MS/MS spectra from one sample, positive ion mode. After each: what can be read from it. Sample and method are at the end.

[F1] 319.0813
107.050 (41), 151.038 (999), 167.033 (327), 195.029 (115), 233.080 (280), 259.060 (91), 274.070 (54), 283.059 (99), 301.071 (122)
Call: [M+H]+ of C16H14O7, probably Octoketide 4b, Cc1cc(O)cc2c1C(=O)CC(O)(Cc1cc(=O)cc(O)o1)O2. Elutes at 877 s.
Structure candidates for C16H14O7 [M+H]+, most likely first: Octoketide 4b, Cc1cc(O)cc2c1C(=O)CC(O)(Cc1cc(=O)cc(O)o1)O2 0.79 | Lecanoric Acid, Cc1cc(OC(=O)c2c(C)cc(O)cc2O)cc(O)c1C(=O)O 0.05 | none of these 0.16
Fragment ions: m/z 301.071 C16H13O6+ | m/z 283.059 C16H11O5+ | m/z 259.060 C14H11O5+ | m/z 233.080 C13H13O4+ | m/z 195.029 C9H7O5+ | m/z 167.033 C8H7O4+ | m/z 151.038 C8H7O3+ | m/z 107.050 C7H7O+

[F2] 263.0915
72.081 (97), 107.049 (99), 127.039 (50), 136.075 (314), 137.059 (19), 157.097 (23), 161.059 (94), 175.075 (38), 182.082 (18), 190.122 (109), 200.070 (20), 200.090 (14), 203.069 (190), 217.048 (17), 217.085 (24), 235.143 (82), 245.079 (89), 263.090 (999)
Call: Best ion formula, uncertain: C14H15O5+. Elutes at 877 s.

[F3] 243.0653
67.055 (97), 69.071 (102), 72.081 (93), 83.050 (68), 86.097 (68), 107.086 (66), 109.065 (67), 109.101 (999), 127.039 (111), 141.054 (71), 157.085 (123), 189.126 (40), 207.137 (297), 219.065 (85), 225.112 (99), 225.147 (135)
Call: The ion is C14H11O4+. May be an in-source fragment. Some main peaks are unassigned, so the spectrum may be mixed. Elutes at 877 s.

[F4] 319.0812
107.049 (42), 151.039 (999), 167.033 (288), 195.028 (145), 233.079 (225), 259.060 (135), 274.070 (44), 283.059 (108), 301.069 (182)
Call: [M+H]+ of C16H14O7, probably Octoketide 4b, Cc1cc(O)cc2c1C(=O)CC(O)(Cc1cc(=O)cc(O)o1)O2. Elutes at 878 s.
Structure candidates for C16H14O7 [M+H]+, most likely first: Octoketide 4b, Cc1cc(O)cc2c1C(=O)CC(O)(Cc1cc(=O)cc(O)o1)O2 0.79 | Lecanoric Acid, Cc1cc(OC(=O)c2c(C)cc(O)cc2O)cc(O)c1C(=O)O 0.05 | none of these 0.16
Fragment ions: m/z 301.069 C16H13O6+ | m/z 283.059 C16H11O5+ | m/z 259.060 C14H11O5+ | m/z 233.079 C13H13O4+ | m/z 195.028 C9H7O5+ | m/z 167.033 C8H7O4+ | m/z 151.039 C8H7O3+ | m/z 107.049 C7H7O+

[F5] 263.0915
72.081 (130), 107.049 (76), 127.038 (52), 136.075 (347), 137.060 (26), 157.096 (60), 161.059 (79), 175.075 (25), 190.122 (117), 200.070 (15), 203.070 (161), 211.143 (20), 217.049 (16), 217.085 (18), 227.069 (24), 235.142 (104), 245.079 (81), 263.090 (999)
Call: Best ion formula, uncertain: C14H15O5+. Elutes at 879 s.

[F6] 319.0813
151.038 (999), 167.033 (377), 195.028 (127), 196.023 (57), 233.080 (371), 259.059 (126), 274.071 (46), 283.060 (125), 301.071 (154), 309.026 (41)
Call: [M+H]+ of C16H14O7, probably SEK-4b, Cc1cc(O)cc2c1C(=O)CC(O)(Cc1cc(O)cc(=O)o1)O2. Elutes at 879 s.
Structure candidates for C16H14O7 [M+H]+, most likely first: SEK-4b, Cc1cc(O)cc2c1C(=O)CC(O)(Cc1cc(O)cc(=O)o1)O2 0.78 | Cc1cc(O)cc2oc(CC(=O)CC(=O)CC(=O)O)cc(=O)c12 0.04 | none of these 0.18
Fragment ions: m/z 301.071 C16H13O6+ | m/z 283.060 C16H11O5+ | m/z 259.059 C14H11O5+ | m/z 233.080 C13H13O4+ | m/z 195.028 C9H7O5+ | m/z 167.033 C8H7O4+ | m/z 151.038 C8H7O3+

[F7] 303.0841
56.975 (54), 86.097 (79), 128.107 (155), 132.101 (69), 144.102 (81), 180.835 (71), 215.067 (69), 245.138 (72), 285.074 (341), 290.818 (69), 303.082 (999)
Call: Mass differences fit H2O to 285.074. By mass alone: 144.102 C7H14NO2+, 128.107 C7H14NO+, 86.097 C5H12N+. Possible markers: 86.097 (leucine or isoleucine immonium). Formula: undetermined. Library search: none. Elutes at 879 s.

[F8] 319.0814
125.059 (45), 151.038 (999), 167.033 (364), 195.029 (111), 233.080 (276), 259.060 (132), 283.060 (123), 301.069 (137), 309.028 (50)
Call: [M+H]+ of C16H14O7, probably SEK-4b, Cc1cc(O)cc2c1C(=O)CC(O)(Cc1cc(O)cc(=O)o1)O2. Elutes at 881 s.
Structure candidates for C16H14O7 [M+H]+, most likely first: SEK-4b, Cc1cc(O)cc2c1C(=O)CC(O)(Cc1cc(O)cc(=O)o1)O2 0.77 | Cc1cc(O)cc2oc(CC(=O)CC(=O)CC(=O)O)cc(=O)c12 0.04 | none of these 0.19
Fragment ions: m/z 301.069 C16H13O6+ | m/z 283.060 C16H11O5+ | m/z 259.060 C14H11O5+ | m/z 233.080 C13H13O4+ | m/z 195.029 C9H7O5+ | m/z 167.033 C8H7O4+ | m/z 151.038 C8H7O3+ | m/z 125.059 C7H9O2+

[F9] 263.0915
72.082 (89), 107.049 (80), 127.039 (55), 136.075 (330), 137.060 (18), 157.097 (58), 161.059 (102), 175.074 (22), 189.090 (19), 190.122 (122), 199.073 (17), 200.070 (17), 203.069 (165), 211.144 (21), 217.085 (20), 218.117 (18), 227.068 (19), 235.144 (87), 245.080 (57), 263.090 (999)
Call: Best ion formula, uncertain: C14H15O5+. Elutes at 882 s.

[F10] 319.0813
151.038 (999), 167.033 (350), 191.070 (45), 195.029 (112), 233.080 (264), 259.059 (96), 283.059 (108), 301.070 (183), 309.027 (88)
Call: [M+H]+ of C16H14O7, probably SEK-4b, Cc1cc(O)cc2c1C(=O)CC(O)(Cc1cc(O)cc(=O)o1)O2. Elutes at 882 s.
Structure candidates for C16H14O7 [M+H]+, most likely first: SEK-4b, Cc1cc(O)cc2c1C(=O)CC(O)(Cc1cc(O)cc(=O)o1)O2 0.77 | Cc1cc(O)cc2oc(CC(=O)CC(=O)CC(=O)O)cc(=O)c12 0.04 | none of these 0.19
Fragment ions: m/z 301.070 C16H13O6+ | m/z 283.059 C16H11O5+ | m/z 259.059 C14H11O5+ | m/z 233.080 C13H13O4+ | m/z 195.029 C9H7O5+ | m/z 191.070 C11H11O3+ | m/z 167.033 C8H7O4+ | m/z 151.038 C8H7O3+

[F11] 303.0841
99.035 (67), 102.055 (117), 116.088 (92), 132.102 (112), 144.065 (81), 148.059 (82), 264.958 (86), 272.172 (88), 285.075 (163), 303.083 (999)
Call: Best ion formula, uncertain: C14H16NaO6+. This ion alone may not settle the call. Elutes at 882 s.

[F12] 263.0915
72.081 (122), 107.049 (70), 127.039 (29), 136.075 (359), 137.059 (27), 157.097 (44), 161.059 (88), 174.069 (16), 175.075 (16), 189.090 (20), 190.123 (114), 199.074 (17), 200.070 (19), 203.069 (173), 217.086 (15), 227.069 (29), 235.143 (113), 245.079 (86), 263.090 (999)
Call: Best ion formula, uncertain: C14H15O5+. Elutes at 883 s.

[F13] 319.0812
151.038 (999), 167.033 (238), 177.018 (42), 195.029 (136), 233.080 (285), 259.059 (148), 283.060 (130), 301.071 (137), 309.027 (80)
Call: [M+H]+ of C16H14O7, probably SEK-4b, Cc1cc(O)cc2c1C(=O)CC(O)(Cc1cc(O)cc(=O)o1)O2. Elutes at 884 s.
Structure candidates for C16H14O7 [M+H]+, most likely first: SEK-4b, Cc1cc(O)cc2c1C(=O)CC(O)(Cc1cc(O)cc(=O)o1)O2 0.77 | Cc1cc(O)cc2oc(CC(=O)CC(=O)CC(=O)O)cc(=O)c12 0.04 | none of these 0.19
Fragment ions: m/z 301.071 C16H13O6+ | m/z 283.060 C16H11O5+ | m/z 259.059 C14H11O5+ | m/z 233.080 C13H13O4+ | m/z 195.029 C9H7O5+ | m/z 177.018 C9H5O4+ | m/z 167.033 C8H7O4+ | m/z 151.038 C8H7O3+

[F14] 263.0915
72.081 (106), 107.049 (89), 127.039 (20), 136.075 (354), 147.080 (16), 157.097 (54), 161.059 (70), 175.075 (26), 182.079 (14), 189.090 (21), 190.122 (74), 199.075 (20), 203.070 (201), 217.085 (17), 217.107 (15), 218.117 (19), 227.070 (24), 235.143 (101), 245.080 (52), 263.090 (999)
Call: Best ion formula, uncertain: C14H15O5+. Elutes at 884 s.

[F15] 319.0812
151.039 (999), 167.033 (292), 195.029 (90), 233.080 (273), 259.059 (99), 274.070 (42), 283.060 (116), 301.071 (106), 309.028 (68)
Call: [M+H]+ of C16H14O7, probably Octoketide 4b, Cc1cc(O)cc2c1C(=O)CC(O)(Cc1cc(=O)cc(O)o1)O2. Elutes at 885 s.
Structure candidates for C16H14O7 [M+H]+, most likely first: Octoketide 4b, Cc1cc(O)cc2c1C(=O)CC(O)(Cc1cc(=O)cc(O)o1)O2 0.78 | Lecanoric Acid, Cc1cc(OC(=O)c2c(C)cc(O)cc2O)cc(O)c1C(=O)O 0.05 | none of these 0.17
Fragment ions: m/z 301.071 C16H13O6+ | m/z 283.060 C16H11O5+ | m/z 259.059 C14H11O5+ | m/z 233.080 C13H13O4+ | m/z 195.029 C9H7O5+ | m/z 167.033 C8H7O4+ | m/z 151.039 C8H7O3+

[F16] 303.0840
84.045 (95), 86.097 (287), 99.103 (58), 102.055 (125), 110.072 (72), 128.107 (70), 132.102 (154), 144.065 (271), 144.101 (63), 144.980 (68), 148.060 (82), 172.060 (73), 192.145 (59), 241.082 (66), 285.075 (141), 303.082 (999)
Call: By mass alone: 144.065 C6H10NO3+, 128.107 C7H14NO+, 102.055 C4H8NO2+, 86.097 C5H12N+, 84.045 C4H6NO+. Possible markers: 86.097 (leucine or isoleucine immonium), 84.045 (glutamate or glutamine fragment). Ranked ion formulas (unconfirmed): C11H15N2O8+ (82% of fragment height). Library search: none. Elutes at 885 s.

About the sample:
Organism: Streptomyces coelicolor
MS platform: Diones UltiMate 3000
Preparation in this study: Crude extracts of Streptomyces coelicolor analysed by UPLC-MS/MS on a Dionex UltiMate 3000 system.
Project: Streptomyces data August 2019
Tags: Streptomyces
